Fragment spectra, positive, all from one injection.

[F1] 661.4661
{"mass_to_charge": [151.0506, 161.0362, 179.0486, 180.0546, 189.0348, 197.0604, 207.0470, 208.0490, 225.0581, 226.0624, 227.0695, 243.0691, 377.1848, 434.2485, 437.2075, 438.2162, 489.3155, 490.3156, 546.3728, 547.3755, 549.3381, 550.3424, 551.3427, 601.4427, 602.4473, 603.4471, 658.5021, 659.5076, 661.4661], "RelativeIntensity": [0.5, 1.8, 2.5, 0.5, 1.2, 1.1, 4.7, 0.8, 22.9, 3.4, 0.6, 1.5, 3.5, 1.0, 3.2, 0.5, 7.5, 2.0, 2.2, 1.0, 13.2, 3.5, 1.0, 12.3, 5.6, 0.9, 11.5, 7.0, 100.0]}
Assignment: Tentative composition C37H66NaO8+. RT 10.2 min.

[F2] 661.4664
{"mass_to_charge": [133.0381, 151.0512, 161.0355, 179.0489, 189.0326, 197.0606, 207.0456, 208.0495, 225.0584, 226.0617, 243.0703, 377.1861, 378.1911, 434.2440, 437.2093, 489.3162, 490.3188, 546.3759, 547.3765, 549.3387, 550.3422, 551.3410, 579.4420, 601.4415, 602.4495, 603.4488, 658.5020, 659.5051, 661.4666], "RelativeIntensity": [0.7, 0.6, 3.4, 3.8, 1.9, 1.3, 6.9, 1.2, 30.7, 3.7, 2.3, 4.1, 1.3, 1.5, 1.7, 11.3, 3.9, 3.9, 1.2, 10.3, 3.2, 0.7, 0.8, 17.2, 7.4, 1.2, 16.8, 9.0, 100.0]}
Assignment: Tentative composition C37H66NaO8+. RT 10.2 min.

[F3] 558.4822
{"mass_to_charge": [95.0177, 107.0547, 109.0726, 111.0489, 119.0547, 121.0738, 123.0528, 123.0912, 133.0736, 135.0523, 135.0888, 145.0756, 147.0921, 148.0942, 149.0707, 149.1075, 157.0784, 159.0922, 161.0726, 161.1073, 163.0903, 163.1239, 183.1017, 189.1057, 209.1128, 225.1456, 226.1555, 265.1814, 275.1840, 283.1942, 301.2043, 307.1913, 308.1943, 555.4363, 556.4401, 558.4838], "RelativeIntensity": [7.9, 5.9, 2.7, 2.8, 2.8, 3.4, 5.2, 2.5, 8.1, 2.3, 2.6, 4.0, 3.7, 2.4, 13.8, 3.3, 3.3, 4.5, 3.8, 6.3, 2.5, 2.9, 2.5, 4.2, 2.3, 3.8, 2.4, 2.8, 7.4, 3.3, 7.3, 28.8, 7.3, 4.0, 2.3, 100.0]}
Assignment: By mass alone: 161.1073 C10H13N2+, 159.0922 C10H11N2+, 149.1075 C9H13N2+, 147.0921 C9H11N2+, 145.0756 C9H9N2+, 123.0912 C7H11N2+. RT 10.3 min.

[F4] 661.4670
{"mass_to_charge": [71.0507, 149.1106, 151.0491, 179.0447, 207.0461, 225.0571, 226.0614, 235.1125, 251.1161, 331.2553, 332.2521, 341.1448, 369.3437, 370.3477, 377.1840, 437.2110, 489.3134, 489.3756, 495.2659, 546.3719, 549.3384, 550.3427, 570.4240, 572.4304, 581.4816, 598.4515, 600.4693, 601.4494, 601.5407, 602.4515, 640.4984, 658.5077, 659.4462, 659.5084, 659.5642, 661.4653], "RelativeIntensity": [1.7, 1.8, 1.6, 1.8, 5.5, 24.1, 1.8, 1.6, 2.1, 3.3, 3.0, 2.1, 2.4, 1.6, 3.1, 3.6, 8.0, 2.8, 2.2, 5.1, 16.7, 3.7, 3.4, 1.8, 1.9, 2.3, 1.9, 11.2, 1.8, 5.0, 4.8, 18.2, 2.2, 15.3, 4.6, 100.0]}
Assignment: Tentative composition C37H66NaO8+. A better scan would help confirm this. RT 10.3 min.

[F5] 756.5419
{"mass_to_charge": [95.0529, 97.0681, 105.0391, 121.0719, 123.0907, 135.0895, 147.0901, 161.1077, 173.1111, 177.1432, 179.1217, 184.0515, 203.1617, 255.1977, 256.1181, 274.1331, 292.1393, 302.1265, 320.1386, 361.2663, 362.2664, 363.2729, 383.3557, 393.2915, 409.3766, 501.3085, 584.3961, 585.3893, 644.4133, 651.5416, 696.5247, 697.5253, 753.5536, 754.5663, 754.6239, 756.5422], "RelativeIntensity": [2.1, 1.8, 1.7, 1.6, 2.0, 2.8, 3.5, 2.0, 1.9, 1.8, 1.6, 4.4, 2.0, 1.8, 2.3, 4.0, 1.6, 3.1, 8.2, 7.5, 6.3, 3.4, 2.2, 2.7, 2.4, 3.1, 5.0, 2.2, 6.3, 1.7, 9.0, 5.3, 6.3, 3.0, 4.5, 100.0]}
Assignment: By mass alone: 161.1077 C10H13N2+. RT 10.3 min.

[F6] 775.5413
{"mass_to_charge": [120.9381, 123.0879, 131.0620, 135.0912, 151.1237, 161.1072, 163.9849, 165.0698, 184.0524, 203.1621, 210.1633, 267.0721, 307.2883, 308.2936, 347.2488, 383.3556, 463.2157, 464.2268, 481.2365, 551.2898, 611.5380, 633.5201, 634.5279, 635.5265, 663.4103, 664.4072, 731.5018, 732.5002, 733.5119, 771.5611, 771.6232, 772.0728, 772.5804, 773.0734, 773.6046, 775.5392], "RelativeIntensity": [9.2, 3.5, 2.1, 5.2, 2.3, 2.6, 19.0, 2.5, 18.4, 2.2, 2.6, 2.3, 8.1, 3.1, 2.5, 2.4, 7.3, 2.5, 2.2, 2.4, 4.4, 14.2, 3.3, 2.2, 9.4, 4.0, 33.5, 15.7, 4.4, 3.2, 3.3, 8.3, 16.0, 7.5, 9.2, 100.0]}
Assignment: By mass alone: 161.1072 C10H13N2+, 135.0912 C8H11N2+. RT 10.5 min.

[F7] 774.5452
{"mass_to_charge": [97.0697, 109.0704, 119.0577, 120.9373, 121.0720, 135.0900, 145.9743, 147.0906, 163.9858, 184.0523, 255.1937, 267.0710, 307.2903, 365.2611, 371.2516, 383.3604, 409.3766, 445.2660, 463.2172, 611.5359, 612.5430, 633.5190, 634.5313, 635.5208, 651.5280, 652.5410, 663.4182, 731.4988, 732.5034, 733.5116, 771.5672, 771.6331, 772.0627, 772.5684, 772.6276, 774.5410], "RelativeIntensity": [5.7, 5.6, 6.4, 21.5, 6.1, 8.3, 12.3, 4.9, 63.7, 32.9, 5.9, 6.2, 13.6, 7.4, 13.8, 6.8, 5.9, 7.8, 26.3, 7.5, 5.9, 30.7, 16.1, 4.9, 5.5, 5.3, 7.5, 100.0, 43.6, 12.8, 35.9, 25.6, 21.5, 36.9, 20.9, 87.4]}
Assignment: Tentative composition C45H77NO7P+. A better scan would help confirm this. RT 10.5 min.

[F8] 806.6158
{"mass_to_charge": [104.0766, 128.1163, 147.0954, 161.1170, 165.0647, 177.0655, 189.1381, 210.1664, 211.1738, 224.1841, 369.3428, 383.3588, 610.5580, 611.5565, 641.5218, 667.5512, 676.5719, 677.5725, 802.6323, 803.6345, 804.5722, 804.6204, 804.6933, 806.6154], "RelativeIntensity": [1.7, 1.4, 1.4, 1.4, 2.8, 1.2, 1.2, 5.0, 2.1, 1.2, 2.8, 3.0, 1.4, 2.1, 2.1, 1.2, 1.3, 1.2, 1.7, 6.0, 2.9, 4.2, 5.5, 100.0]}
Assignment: Mass differences fit C5H7NO3 to 677.5725. By mass alone: 161.1170 C8H17O3+. RT 10.6 min.

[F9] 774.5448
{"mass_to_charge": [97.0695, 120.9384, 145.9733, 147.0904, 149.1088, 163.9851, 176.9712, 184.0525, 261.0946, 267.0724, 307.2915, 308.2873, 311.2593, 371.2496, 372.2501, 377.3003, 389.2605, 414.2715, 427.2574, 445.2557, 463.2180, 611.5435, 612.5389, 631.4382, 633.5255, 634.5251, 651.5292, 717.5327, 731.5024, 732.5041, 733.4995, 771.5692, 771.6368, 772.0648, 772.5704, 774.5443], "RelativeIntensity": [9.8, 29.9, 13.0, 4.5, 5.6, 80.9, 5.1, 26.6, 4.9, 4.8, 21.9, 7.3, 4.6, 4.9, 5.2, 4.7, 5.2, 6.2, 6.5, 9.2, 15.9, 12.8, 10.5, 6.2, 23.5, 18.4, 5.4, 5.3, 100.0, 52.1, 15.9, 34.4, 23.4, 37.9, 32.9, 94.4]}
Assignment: Tentative composition C45H77NO7P+. A better scan would help confirm this. RT 10.6 min.

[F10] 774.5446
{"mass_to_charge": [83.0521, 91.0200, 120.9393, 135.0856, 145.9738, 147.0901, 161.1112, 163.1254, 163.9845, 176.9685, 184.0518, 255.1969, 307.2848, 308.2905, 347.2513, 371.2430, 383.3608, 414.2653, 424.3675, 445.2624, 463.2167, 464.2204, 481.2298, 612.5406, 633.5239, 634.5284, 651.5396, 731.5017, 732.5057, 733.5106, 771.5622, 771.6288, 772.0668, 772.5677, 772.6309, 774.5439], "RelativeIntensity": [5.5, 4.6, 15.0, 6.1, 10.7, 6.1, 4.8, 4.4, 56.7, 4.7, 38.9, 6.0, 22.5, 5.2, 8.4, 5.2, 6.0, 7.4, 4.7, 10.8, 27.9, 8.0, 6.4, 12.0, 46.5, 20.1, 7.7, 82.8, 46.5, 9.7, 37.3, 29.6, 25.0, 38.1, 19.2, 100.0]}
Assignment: Tentative composition C45H77NO7P+. A better scan would help confirm this. RT 10.6 min.

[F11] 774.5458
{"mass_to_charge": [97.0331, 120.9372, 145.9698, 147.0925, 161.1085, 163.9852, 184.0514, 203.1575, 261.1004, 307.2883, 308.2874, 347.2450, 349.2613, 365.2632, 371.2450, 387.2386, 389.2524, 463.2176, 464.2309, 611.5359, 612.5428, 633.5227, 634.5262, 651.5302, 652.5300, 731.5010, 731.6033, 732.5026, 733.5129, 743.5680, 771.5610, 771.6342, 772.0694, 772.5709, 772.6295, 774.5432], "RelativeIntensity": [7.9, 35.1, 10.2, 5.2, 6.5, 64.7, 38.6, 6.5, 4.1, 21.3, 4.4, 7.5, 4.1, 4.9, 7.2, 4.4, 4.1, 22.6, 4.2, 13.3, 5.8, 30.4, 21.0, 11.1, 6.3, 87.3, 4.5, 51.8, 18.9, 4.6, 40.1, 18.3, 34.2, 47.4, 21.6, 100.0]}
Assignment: Tentative composition C45H77NO7P+. A better scan would help confirm this. RT 10.6 min.

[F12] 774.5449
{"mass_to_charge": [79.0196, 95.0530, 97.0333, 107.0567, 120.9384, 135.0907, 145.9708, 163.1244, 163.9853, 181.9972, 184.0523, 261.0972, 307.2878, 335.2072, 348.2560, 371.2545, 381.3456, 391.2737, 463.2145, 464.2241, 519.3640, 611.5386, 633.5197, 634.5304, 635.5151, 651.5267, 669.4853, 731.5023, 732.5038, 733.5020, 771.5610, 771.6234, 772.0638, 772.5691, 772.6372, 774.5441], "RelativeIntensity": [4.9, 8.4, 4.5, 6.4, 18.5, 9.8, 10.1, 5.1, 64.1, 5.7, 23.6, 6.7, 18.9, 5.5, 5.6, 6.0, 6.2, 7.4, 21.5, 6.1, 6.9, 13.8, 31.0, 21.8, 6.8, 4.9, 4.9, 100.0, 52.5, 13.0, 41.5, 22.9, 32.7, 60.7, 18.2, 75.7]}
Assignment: Tentative composition C45H77NO7P+. A better scan would help confirm this. RT 10.7 min.

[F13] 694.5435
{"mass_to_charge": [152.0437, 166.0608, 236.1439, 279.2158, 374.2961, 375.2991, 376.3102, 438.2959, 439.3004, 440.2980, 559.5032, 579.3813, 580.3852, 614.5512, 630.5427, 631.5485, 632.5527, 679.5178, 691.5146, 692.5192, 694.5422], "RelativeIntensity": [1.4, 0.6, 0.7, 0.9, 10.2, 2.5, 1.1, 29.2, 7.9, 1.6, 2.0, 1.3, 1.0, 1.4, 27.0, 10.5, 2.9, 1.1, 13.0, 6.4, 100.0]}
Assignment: Reads as inorganic or metal-containing ion. A better scan would help confirm this. (p = 0.77). RT 10.7 min.

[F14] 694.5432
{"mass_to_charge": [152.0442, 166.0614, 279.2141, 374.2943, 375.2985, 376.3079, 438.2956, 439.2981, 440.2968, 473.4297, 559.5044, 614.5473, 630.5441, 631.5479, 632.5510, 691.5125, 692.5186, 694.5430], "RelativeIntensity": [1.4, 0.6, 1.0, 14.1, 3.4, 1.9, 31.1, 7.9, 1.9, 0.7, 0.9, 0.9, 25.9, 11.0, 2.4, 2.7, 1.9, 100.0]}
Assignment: Reads as inorganic or metal-containing ion. A better scan would help confirm this. (p = 0.76). RT 10.7 min.

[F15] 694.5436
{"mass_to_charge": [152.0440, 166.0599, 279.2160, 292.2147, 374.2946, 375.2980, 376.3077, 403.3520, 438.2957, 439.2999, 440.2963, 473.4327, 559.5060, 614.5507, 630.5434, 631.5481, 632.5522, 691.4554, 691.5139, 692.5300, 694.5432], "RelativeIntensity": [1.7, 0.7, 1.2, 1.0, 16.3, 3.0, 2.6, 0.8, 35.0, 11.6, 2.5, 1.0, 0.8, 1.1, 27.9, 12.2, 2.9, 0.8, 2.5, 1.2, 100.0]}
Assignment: Reads as inorganic or metal-containing ion. A better scan would help confirm this. (p = 0.78). RT 10.8 min.

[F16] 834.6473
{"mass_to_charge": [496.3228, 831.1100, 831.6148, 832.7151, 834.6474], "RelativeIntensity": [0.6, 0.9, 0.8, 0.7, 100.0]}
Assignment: Tentative composition C47H89NNaO9+. This ion alone may not settle the call. RT 11.2 min.

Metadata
Source: Sarcophyton glaucum
Mass spectrometer: maXis
Sample metadata: latitude and longitude as deposited: 7.31 N, 134.52 E; extract: dichloromethane-methanol (1:1); setting: KB Channel; material: soft coral crude extract; method: C18 reverse phase, ESI positive, maXis; strain: S. glaucum clade F
Study: Sarcophyton coral samples from Palau
